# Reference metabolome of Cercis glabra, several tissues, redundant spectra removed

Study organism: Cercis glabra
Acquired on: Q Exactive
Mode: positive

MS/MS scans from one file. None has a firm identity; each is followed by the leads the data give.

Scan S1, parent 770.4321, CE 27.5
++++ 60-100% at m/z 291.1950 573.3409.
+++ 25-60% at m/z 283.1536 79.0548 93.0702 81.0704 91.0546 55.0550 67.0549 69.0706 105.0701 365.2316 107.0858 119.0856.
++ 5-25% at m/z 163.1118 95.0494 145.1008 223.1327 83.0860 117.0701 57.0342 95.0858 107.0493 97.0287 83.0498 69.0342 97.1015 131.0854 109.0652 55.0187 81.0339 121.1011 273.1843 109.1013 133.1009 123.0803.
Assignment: Likely formula C39H60O14 ([M+NH4]+, ion C39H64NO14+).
Peaks:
m/z 55.0187 C3H3O+
m/z 55.0550 C4H7+
m/z 57.0342 C3H5O+
m/z 67.0549 C5H7+
m/z 69.0342 C4H5O+
m/z 69.0706 C5H9+
m/z 79.0548 C6H7+
m/z 81.0339 C5H5O+
m/z 81.0704 C6H9+
m/z 83.0498 C5H7O+
m/z 83.0860 C6H11+
m/z 91.0546 C7H7+
m/z 93.0702 C7H9+
m/z 95.0494 C6H7O+
m/z 95.0858 C7H11+
m/z 97.0287 C5H5O2+
m/z 97.1015 C7H13+
m/z 105.0701 C8H9+
m/z 107.0493 C7H7O+
m/z 107.0858 C8H11+
m/z 109.0652 C7H9O+
m/z 109.1013 C8H13+
m/z 117.0701 C9H9+
m/z 119.0856 C9H11+
m/z 121.1011 C9H13+
m/z 123.0803 C8H11O+
m/z 131.0854 C10H11+
m/z 133.1009 C10H13+
m/z 145.1008 C11H13+
m/z 163.1118 C11H15O+
m/z 223.1327 C13H19O3+
m/z 273.1843 C18H25O2+
m/z 283.1536 C15H23O5+
m/z 291.1950 C18H27O3+
m/z 365.2316 C21H33O5+
m/z 573.3409 C33H49O8+ loss of C6H15NO6

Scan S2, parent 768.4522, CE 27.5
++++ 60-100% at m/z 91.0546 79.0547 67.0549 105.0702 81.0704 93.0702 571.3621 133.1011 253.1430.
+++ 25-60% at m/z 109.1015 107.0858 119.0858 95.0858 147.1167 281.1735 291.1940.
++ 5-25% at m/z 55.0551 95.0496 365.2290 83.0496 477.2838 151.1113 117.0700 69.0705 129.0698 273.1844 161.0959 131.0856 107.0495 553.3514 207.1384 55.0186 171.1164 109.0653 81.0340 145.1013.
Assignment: Likely formula C40H62O13 ([M+NH4]+, ion C40H66NO13+).
Peaks:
m/z 55.0186 C3H3O+
m/z 55.0551 C4H7+
m/z 67.0549 C5H7+
m/z 69.0705 C5H9+
m/z 79.0547 C6H7+
m/z 81.0340 C5H5O+
m/z 81.0704 C6H9+
m/z 83.0496 C5H7O+
m/z 91.0546 C7H7+
m/z 93.0702 C7H9+
m/z 95.0496 C6H7O+
m/z 95.0858 C7H11+
m/z 105.0702 C8H9+
m/z 107.0495 C7H7O+
m/z 107.0858 C8H11+
m/z 109.0653 C7H9O+
m/z 109.1015 C8H13+
m/z 117.0700 C9H9+
m/z 119.0858 C9H11+
m/z 129.0698 C10H9+
m/z 131.0856 C10H11+
m/z 133.1011 C10H13+
m/z 145.1013 C11H13+
m/z 147.1167 C11H15+
m/z 151.1113 C10H15O+
m/z 161.0959 C11H13O+
m/z 171.1164 C13H15+
m/z 207.1384 C13H19O2+
m/z 253.1430 C14H21O4+
m/z 273.1844 C18H25O2+
m/z 477.2838 C27H41O7+
m/z 571.3621 C34H51O7+ loss of C6H15NO6

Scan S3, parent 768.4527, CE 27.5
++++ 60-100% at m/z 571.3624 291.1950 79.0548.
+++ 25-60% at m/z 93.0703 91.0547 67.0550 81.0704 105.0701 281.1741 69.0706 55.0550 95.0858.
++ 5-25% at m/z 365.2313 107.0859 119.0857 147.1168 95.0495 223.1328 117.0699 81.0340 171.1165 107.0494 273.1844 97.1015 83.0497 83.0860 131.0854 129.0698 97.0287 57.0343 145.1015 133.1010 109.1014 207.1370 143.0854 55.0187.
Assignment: Likely formula C40H62O13 ([M+NH4]+, ion C40H66NO13+).
Peaks:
m/z 55.0187 C3H3O+
m/z 55.0550 C4H7+
m/z 57.0343 C3H5O+
m/z 67.0550 C5H7+
m/z 69.0706 C5H9+
m/z 79.0548 C6H7+
m/z 81.0340 C5H5O+
m/z 81.0704 C6H9+
m/z 83.0497 C5H7O+
m/z 83.0860 C6H11+
m/z 91.0547 C7H7+
m/z 93.0703 C7H9+
m/z 95.0495 C6H7O+
m/z 95.0858 C7H11+
m/z 97.0287 C5H5O2+
m/z 97.1015 C7H13+
m/z 105.0701 C8H9+
m/z 107.0494 C7H7O+
m/z 107.0859 C8H11+
m/z 109.1014 C8H13+
m/z 117.0699 C9H9+
m/z 119.0857 C9H11+
m/z 129.0698 C10H9+
m/z 131.0854 C10H11+
m/z 133.1010 C10H13+
m/z 143.0854 C11H11+
m/z 145.1015 C11H13+
m/z 147.1168 C11H15+
m/z 171.1165 C13H15+
m/z 223.1328 C13H19O3+
m/z 273.1844 C18H25O2+
m/z 281.1741 C16H25O4+
m/z 291.1950 C18H27O3+
m/z 365.2313 C21H33O5+
m/z 571.3624 C34H51O7+ loss of C6H15NO6

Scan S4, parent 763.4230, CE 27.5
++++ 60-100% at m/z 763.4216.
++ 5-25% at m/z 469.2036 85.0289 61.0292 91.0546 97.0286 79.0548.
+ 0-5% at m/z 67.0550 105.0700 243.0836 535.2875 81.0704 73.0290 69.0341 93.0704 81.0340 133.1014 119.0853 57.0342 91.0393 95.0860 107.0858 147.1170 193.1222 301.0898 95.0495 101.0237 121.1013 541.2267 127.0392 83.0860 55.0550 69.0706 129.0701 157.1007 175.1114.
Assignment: Best ion formula, uncertain: C39H64NaO13+.
Peaks:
m/z 55.0550 C4H7+
m/z 57.0342 C3H5O+
m/z 61.0292 C2H5O2+
m/z 67.0550 C5H7+
m/z 69.0341 C4H5O+
m/z 69.0706 C5H9+
m/z 73.0290 C3H5O2+
m/z 79.0548 C6H7+
m/z 81.0340 C5H5O+
m/z 81.0704 C6H9+
m/z 83.0860 C6H11+
m/z 85.0289 C4H5O2+
m/z 91.0393 C3H7O3+
m/z 91.0546 C7H7+
m/z 93.0704 C7H9+
m/z 95.0495 C6H7O+
m/z 95.0860 C7H11+
m/z 97.0286 C5H5O2+
m/z 101.0237 C4H5O3+
m/z 105.0700 C8H9+
m/z 107.0858 C8H11+
m/z 119.0853 C9H11+
m/z 121.1013 C9H13+
m/z 127.0392 C6H7O3+
m/z 129.0701 C10H9+
m/z 133.1014 C10H13+
m/z 147.1170 C11H15+
m/z 157.1007 C12H13+
m/z 175.1114 C12H15O+
m/z 193.1222 C12H17O2+
m/z 243.0836 C9H16NaO6+
m/z 301.0898 C11H18NaO8+
m/z 469.2036 C21H34NaO10+
m/z 535.2875 C27H44NaO9+
m/z 763.4216 C39H64NaO13+ precursor

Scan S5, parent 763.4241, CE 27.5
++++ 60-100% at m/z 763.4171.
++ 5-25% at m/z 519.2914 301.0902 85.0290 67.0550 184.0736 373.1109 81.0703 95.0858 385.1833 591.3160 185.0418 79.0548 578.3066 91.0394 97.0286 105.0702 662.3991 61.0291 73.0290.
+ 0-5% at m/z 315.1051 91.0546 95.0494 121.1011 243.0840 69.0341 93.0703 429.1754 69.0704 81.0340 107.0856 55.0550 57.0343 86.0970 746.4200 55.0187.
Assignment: Low-mass fragments fit 121.1011 C9H13+, 107.0856 C8H11+, 105.0702 C8H9+, 97.0286 C5H5O2+, 95.0858 C7H11+, 95.0494 C6H7O+, 93.0703 C7H9+, 91.0546 C7H7+, 91.0394 C3H7O3+, 86.0970 C5H12N+, 85.0290 C4H5O2+, 81.0703 C6H9+, 81.0340 C5H5O+, 79.0548 C6H7+, 73.0290 C3H5O2+, 69.0704 C5H9+, 69.0341 C4H5O+, 67.0550 C5H7+, 61.0291 C2H5O2+.

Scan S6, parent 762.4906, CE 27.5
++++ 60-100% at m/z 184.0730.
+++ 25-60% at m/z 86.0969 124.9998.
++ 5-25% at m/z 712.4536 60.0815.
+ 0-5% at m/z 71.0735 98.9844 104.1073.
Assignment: Low-mass fragments fit 86.0969 C5H12N+, 60.0815 C3H10N+.

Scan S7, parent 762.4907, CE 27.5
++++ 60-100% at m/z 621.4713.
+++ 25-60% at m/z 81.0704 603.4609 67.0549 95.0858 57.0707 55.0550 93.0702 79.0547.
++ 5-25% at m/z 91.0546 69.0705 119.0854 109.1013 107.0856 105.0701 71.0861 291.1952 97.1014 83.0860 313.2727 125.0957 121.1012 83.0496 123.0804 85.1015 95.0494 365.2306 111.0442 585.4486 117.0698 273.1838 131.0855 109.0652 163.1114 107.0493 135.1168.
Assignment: Best ion formula, uncertain: C39H73NO11P+.
Peaks:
m/z 55.0550 C4H7+
m/z 57.0707 C4H9+
m/z 67.0549 C5H7+
m/z 69.0705 C5H9+
m/z 71.0861 C5H11+
m/z 79.0547 C6H7+
m/z 81.0704 C6H9+
m/z 83.0496 C5H7O+
m/z 83.0860 C6H11+
m/z 85.1015 C6H13+
m/z 91.0546 C7H7+
m/z 93.0702 C7H9+
m/z 95.0494 C6H7O+
m/z 95.0858 C7H11+
m/z 97.1014 C7H13+
m/z 105.0701 C8H9+
m/z 107.0493 C7H7O+
m/z 107.0856 C8H11+
m/z 109.0652 C7H9O+
m/z 109.1013 C8H13+
m/z 111.0442 C6H7O2+
m/z 117.0698 C9H9+
m/z 119.0854 C9H11+
m/z 121.1012 C9H13+
m/z 123.0804 C8H11O+
m/z 125.0957 C8H13O+
m/z 131.0855 C10H11+
m/z 135.1168 C10H15+
m/z 163.1114 C11H15O+
m/z 291.1952 C18H27O3+
m/z 313.2727 C19H37O3+
m/z 585.4486 C30H66O8P+ loss of C9H7NO3
m/z 603.4609 C37H63O6+ loss of C2H10NO5P
m/z 621.4713 C37H65O7+ loss of C2H8NO4P

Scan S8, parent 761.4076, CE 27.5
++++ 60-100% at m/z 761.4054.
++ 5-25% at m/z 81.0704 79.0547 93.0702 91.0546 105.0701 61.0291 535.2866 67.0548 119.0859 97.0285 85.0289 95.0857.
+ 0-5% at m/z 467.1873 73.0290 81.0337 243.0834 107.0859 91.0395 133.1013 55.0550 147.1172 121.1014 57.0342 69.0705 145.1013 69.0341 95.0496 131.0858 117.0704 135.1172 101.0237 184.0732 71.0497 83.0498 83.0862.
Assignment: Low-mass fragments fit 147.1172 C11H15+, 145.1013 C11H13+, 135.1172 C10H15+, 133.1013 C10H13+, 131.0858 C10H11+, 121.1014 C9H13+, 119.0859 C9H11+, 117.0704 C9H9+, 107.0859 C8H11+, 105.0701 C8H9+, 101.0237 C4H5O3+, 97.0285 C5H5O2+, 95.0857 C7H11+, 95.0496 C6H7O+, 93.0702 C7H9+, 91.0546 C7H7+, 91.0395 C3H7O3+, 85.0289 C4H5O2+, 83.0862 C6H11+, 83.0498 C5H7O+, 81.0704 C6H9+, 81.0337 C5H5O+, 79.0547 C6H7+, 73.0290 C3H5O2+, 71.0497 C4H7O+, 69.0705 C5H9+, 69.0341 C4H5O+, 67.0548 C5H7+, 61.0291 C2H5O2+, 57.0342 C3H5O+, 55.0550 C4H7+.

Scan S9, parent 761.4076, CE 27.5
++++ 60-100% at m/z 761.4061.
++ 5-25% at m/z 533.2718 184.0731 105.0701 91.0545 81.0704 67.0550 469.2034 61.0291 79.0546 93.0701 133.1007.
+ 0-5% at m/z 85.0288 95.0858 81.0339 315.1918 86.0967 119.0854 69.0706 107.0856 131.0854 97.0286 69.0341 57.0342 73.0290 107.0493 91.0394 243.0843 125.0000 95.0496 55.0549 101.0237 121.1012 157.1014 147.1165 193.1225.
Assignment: Low-mass fragments fit 157.1014 C12H13+, 147.1165 C11H15+, 133.1007 C10H13+, 131.0854 C10H11+, 121.1012 C9H13+, 119.0854 C9H11+, 107.0856 C8H11+, 107.0493 C7H7O+, 105.0701 C8H9+, 101.0237 C4H5O3+, 97.0286 C5H5O2+, 95.0858 C7H11+, 95.0496 C6H7O+, 93.0701 C7H9+, 91.0545 C7H7+, 91.0394 C3H7O3+, 86.0967 C5H12N+, 85.0288 C4H5O2+, 81.0704 C6H9+, 81.0339 C5H5O+, 79.0546 C6H7+, 73.0290 C3H5O2+, 69.0706 C5H9+, 69.0341 C4H5O+, 67.0550 C5H7+, 61.0291 C2H5O2+, 57.0342 C3H5O+, 55.0549 C4H7+.

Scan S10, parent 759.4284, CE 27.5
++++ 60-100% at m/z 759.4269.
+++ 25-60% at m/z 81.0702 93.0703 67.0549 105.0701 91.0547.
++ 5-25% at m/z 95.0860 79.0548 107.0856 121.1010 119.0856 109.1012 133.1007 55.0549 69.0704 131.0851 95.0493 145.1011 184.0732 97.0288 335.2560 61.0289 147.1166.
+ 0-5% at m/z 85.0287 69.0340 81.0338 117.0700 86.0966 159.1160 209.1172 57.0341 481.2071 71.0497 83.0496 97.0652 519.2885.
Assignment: Low-mass fragments fit 147.1166 C11H15+, 145.1011 C11H13+, 133.1007 C10H13+, 131.0851 C10H11+, 121.1010 C9H13+, 119.0856 C9H11+, 117.0700 C9H9+, 109.1012 C8H13+, 107.0856 C8H11+, 105.0701 C8H9+, 97.0652 C6H9O+, 97.0288 C5H5O2+, 95.0860 C7H11+, 95.0493 C6H7O+, 93.0703 C7H9+, 91.0547 C7H7+, 86.0966 C5H12N+, 85.0287 C4H5O2+, 83.0496 C5H7O+, 81.0702 C6H9+, 81.0338 C5H5O+, 79.0548 C6H7+, 71.0497 C4H7O+, 69.0704 C5H9+, 69.0340 C4H5O+, 67.0549 C5H7+, 61.0289 C2H5O2+, 57.0341 C3H5O+, 55.0549 C4H7+.

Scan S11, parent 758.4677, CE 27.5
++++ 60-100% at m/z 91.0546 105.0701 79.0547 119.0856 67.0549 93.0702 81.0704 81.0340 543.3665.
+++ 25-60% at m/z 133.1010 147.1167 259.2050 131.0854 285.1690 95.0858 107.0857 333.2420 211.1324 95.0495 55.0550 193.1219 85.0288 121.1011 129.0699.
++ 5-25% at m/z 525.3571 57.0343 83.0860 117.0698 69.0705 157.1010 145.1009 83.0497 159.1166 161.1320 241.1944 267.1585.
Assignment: Likely formula C39H64O13 ([M+NH4]+, ion C39H68NO13+).
Peaks:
m/z 55.0550 C4H7+
m/z 57.0343 C3H5O+
m/z 67.0549 C5H7+
m/z 69.0705 C5H9+
m/z 79.0547 C6H7+
m/z 81.0340 C5H5O+
m/z 81.0704 C6H9+
m/z 83.0497 C5H7O+
m/z 83.0860 C6H11+
m/z 85.0288 C4H5O2+
m/z 91.0546 C7H7+
m/z 93.0702 C7H9+
m/z 95.0495 C6H7O+
m/z 95.0858 C7H11+
m/z 105.0701 C8H9+
m/z 107.0857 C8H11+
m/z 117.0698 C9H9+
m/z 119.0856 C9H11+
m/z 121.1011 C9H13+
m/z 129.0699 C10H9+
m/z 131.0854 C10H11+
m/z 133.1010 C10H13+
m/z 145.1009 C11H13+
m/z 147.1167 C11H15+
m/z 157.1010 C12H13+
m/z 159.1166 C12H15+
m/z 161.1320 C12H17+
m/z 193.1219 C12H17O2+
m/z 211.1324 C12H19O3+
m/z 241.1944 C18H25+
m/z 259.2050 C18H27O+
m/z 267.1585 C15H23O4+
m/z 285.1690 C15H25O5+
m/z 333.2420 C21H33O3+

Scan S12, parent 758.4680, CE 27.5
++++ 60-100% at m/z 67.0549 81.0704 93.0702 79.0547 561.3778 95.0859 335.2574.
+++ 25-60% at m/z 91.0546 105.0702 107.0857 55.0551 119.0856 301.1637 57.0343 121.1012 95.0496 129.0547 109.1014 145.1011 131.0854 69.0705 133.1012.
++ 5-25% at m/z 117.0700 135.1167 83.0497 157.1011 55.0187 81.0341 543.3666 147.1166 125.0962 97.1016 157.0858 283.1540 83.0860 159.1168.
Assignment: Likely formula C39H64O13 ([M+NH4]+, ion C39H68NO13+).
Peaks:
m/z 55.0187 C3H3O+
m/z 55.0551 C4H7+
m/z 57.0343 C3H5O+
m/z 67.0549 C5H7+
m/z 69.0705 C5H9+
m/z 79.0547 C6H7+
m/z 81.0341 C5H5O+
m/z 81.0704 C6H9+
m/z 83.0497 C5H7O+
m/z 83.0860 C6H11+
m/z 91.0546 C7H7+
m/z 93.0702 C7H9+
m/z 95.0496 C6H7O+
m/z 95.0859 C7H11+
m/z 97.1016 C7H13+
m/z 105.0702 C8H9+
m/z 107.0857 C8H11+
m/z 109.1014 C8H13+
m/z 117.0700 C9H9+
m/z 119.0856 C9H11+
m/z 121.1012 C9H13+
m/z 125.0962 C8H13O+
m/z 129.0547 C6H9O3+
m/z 131.0854 C10H11+
m/z 133.1012 C10H13+
m/z 135.1167 C10H15+
m/z 145.1011 C11H13+
m/z 147.1166 C11H15+
m/z 157.0858 C8H13O3+
m/z 157.1011 C12H13+
m/z 159.1168 C12H15+
m/z 283.1540 C15H23O5+
m/z 301.1637 C15H25O6+
m/z 335.2574 C21H35O3+
m/z 561.3778 C33H53O7+ loss of C6H15NO6

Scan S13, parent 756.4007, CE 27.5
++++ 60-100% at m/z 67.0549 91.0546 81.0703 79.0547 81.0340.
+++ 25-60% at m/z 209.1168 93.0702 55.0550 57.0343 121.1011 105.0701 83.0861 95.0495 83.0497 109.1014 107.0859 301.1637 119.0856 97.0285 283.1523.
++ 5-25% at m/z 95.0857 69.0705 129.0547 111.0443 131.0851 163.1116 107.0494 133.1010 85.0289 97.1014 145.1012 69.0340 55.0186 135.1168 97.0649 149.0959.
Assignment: Candidate ion formulas, none certain: C34H62NO17+ 0.57. If right, neutral C34H58O17, [M+NH4]+. Assuming C34H62NO17+: assigned ions: 301.1637 C15H25O6+, 209.1168 C12H17O3+, 163.1116 C11H15O+, 149.0959 C10H13O+, 145.1012 C11H13+, 135.1168 C10H15+, 133.1010 C10H13+, 131.0851 C10H11+, 129.0547 C6H9O3+, 121.1011 C9H13+, 119.0856 C9H11+, 111.0443 C6H7O2+, 109.1014 C8H13+, 107.0859 C8H11+, 107.0494 C7H7O+, 105.0701 C8H9+, 97.1014 C7H13+, 97.0649 C6H9O+, 97.0285 C5H5O2+, 95.0857 C7H11+, 95.0495 C6H7O+, 93.0702 C7H9+, 91.0546 C7H7+, 85.0289 C4H5O2+, 83.0861 C6H11+, 83.0497 C5H7O+, 81.0703 C6H9+, 81.0340 C5H5O+, 79.0547 C6H7+, 69.0705 C5H9+, 69.0340 C4H5O+, 67.0549 C5H7+, 57.0343 C3H5O+, 55.0550 C4H7+, 55.0186 C3H3O+. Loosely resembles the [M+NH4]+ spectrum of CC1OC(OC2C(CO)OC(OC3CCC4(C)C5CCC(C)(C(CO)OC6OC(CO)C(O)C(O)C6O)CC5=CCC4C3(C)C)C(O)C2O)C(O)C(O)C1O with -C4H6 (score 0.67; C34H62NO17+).

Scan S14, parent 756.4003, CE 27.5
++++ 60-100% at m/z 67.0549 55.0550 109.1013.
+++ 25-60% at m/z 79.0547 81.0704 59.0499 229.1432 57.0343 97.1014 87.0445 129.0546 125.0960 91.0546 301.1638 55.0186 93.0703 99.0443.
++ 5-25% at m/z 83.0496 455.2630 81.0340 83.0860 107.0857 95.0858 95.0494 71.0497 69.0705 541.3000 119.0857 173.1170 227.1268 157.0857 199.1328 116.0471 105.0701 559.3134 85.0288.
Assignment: Candidate ion formulas, none certain: C34H62NO17+ 0.81. If right, neutral C34H58O17, [M+NH4]+. Assuming C34H62NO17+: fragment formulas: 559.3134 C28H47O11+, 455.2630 C24H39O8+, 301.1638 C15H25O6+, 229.1432 C12H21O4+, 199.1328 C11H19O3+, 173.1170 C9H17O3+, 157.0857 C8H13O3+, 129.0546 C6H9O3+, 125.0960 C8H13O+, 119.0857 C9H11+, 109.1013 C8H13+, 107.0857 C8H11+, 105.0701 C8H9+, 99.0443 C5H7O2+, 97.1014 C7H13+, 95.0858 C7H11+, 95.0494 C6H7O+, 93.0703 C7H9+, 91.0546 C7H7+, 87.0445 C4H7O2+, 85.0288 C4H5O2+, 83.0860 C6H11+, 83.0496 C5H7O+, 81.0704 C6H9+, 81.0340 C5H5O+, 79.0547 C6H7+, 71.0497 C4H7O+, 69.0705 C5H9+, 67.0549 C5H7+, 59.0499 C3H7O+, 57.0343 C3H5O+, 55.0550 C4H7+, 55.0186 C3H3O+.

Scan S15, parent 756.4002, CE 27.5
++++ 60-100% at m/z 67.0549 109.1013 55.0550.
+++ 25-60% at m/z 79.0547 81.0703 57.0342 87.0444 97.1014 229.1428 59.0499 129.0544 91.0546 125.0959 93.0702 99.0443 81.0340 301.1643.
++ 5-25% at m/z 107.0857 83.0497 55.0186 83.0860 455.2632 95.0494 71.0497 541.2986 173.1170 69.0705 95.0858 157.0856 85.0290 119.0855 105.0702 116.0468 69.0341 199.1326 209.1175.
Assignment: Candidate ion formulas, none certain: C34H62NO17+ 0.81. If right, neutral C34H58O17, [M+NH4]+. Assuming C34H62NO17+: peaks explained: 455.2632 C24H39O8+, 301.1643 C15H25O6+, 229.1428 C12H21O4+, 209.1175 C12H17O3+, 199.1326 C11H19O3+, 173.1170 C9H17O3+, 157.0856 C8H13O3+, 129.0544 C6H9O3+, 125.0959 C8H13O+, 119.0855 C9H11+, 109.1013 C8H13+, 107.0857 C8H11+, 105.0702 C8H9+, 99.0443 C5H7O2+, 97.1014 C7H13+, 95.0858 C7H11+, 95.0494 C6H7O+, 93.0702 C7H9+, 91.0546 C7H7+, 87.0444 C4H7O2+, 85.0290 C4H5O2+, 83.0860 C6H11+, 83.0497 C5H7O+, 81.0703 C6H9+, 81.0340 C5H5O+, 79.0547 C6H7+, 71.0497 C4H7O+, 69.0705 C5H9+, 69.0341 C4H5O+, 67.0549 C5H7+, 59.0499 C3H7O+, 57.0342 C3H5O+, 55.0550 C4H7+, 55.0186 C3H3O+.
